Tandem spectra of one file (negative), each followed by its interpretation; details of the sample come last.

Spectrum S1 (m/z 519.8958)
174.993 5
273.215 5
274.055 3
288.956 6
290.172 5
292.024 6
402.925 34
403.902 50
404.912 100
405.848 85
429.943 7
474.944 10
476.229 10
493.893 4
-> Likely inorganic or metal-containing ion. Estimated probability 0.65. The spectrum may be mixed. Elutes at 9.8 min. CE 35.

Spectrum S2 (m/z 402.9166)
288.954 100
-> Likely inorganic or metal-containing ion. This scan alone may not settle the call. Estimated probability 0.78. Elutes at 9.8 min. CE 35.

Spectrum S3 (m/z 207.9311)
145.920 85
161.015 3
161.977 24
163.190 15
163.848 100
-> Likely inorganic or metal-containing ion. Estimated probability 0.65. Elutes at 9.1 min. CE 35.

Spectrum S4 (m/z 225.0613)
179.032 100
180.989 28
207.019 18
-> Tentative composition C7H13O8-. This scan alone may not settle the call. Some main peaks are unassigned, so the spectrum may be mixed. Elutes at 8.7 min. CE 35.

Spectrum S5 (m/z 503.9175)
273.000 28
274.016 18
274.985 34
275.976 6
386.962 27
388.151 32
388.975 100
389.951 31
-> Likely inorganic or metal-containing ion. Estimated probability 0.65. Elutes at 9.6 min. CE 35.

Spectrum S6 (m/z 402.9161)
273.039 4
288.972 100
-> Likely inorganic or metal-containing ion. This scan alone may not settle the call. Estimated probability 0.78. Elutes at 9.3 min. CE 35.

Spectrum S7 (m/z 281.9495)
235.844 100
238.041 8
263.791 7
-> Likely inorganic or metal-containing ion. Estimated probability 0.65. Elutes at 8.5 min. CE 35.

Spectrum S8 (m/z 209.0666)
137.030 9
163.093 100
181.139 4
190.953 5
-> Tentative composition C7H13O7-. Another ion of the same compound would help confirm this. Some main peaks are unassigned, so the spectrum may be mixed. Elutes at 9.2 min. CE 35.

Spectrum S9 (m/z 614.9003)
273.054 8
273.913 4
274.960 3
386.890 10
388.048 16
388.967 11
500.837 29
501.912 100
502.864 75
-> Likely inorganic or metal-containing ion. Estimated probability 0.65. The spectrum may be mixed. Elutes at 9.7 min. CE 35.

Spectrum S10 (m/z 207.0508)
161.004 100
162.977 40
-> Tentative composition C7H11O7-. Some main peaks are unassigned, so the spectrum may be mixed. Elutes at 8.7 min. CE 35.

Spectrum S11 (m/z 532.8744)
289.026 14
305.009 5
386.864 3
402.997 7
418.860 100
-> Likely inorganic or metal-containing ion. This scan alone may not settle the call. Estimated probability 0.78. Elutes at 9.4 min. CE 35.

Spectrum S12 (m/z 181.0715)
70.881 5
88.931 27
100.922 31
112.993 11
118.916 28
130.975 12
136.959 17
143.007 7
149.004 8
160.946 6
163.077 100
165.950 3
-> Tentative composition C6H13O6-. This scan alone may not settle the call. Some main peaks are unassigned, so the spectrum may be mixed. Elutes at 9.2 min. CE 35.

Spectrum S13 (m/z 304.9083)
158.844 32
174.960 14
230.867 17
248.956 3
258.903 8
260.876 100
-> Likely inorganic or metal-containing ion. Estimated probability 0.80. Elutes at 9.2 min. CE 35.

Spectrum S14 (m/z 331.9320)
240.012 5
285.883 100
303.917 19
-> Likely inorganic or metal-containing ion. Estimated probability 0.65. Elutes at 9.0 min. CE 35.

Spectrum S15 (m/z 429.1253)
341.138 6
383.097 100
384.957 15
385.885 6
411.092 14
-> Ranked ion formulas (unconfirmed): C23H20F3N2OS-, score 0.57. Top candidate: [M-H]- of C23H21F3N2OS. Elutes at 8.6 min. CE 35.

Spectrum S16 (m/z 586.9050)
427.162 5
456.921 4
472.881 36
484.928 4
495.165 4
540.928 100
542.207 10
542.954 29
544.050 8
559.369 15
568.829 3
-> Likely inorganic or metal-containing ion. Estimated probability 0.65. Elutes at 9.6 min. CE 35.

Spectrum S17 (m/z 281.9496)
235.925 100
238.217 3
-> Likely inorganic or metal-containing ion. Estimated probability 0.65. Elutes at 9.0 min. CE 35.

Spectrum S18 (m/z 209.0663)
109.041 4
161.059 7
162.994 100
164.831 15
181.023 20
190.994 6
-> Tentative composition C7H13O7-. Another ion of the same compound would help confirm this. Some main peaks are unassigned, so the spectrum may be mixed. Elutes at 8.6 min. CE 35.

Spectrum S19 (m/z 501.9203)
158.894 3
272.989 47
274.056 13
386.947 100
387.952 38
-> Likely inorganic or metal-containing ion. Estimated probability 0.65. Elutes at 9.4 min. CE 35.

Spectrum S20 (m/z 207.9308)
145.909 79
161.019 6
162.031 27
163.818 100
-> Likely inorganic or metal-containing ion. Estimated probability 0.65. The spectrum may be mixed. Elutes at 8.7 min. CE 35.

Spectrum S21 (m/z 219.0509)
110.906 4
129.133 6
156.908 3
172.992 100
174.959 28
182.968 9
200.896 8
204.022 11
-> Tentative composition C8H11O7-. This scan alone may not settle the call. Some main peaks are unassigned, so the spectrum may be mixed. Elutes at 9.0 min. CE 35.

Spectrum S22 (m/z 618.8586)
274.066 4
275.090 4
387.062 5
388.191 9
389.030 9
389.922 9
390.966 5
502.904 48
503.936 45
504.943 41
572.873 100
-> Likely inorganic or metal-containing ion. Estimated probability 0.65. Elutes at 9.5 min. CE 35.

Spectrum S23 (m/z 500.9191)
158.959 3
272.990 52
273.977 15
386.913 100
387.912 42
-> Likely inorganic or metal-containing ion. This scan alone may not settle the call. Estimated probability 0.78. Elutes at 9.4 min. CE 35.

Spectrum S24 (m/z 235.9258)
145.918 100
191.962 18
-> Likely inorganic or metal-containing ion. Estimated probability 0.65. The spectrum may be mixed. Elutes at 8.9 min. CE 35.

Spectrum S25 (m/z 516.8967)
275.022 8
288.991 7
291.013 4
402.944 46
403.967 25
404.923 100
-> Likely inorganic or metal-containing ion. Estimated probability 0.65. Elutes at 9.4 min. CE 35.

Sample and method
Listed for the study as a whole: Petroselinum crispum, blank sample
Acquired on: LTQ-FT (Thermo Fisher Scientific)
Sample: tissue: shoot; treatment: cultivation shelf grown; cultivar: Paramount; organism: Petroselinum crispum
Study: LC-MS analysis of parsley
Repository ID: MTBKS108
